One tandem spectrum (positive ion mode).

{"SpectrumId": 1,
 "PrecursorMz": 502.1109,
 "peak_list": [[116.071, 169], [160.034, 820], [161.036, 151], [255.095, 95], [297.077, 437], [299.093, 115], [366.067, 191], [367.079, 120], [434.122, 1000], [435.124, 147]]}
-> By mass alone: 116.071 C5H10NO2+. Retention 1431 s.

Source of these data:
Source: Homo sapiens
Mass spectrometer: 6545 Q-TOF LC/MS
Dose: 5 uL injection
Dataset: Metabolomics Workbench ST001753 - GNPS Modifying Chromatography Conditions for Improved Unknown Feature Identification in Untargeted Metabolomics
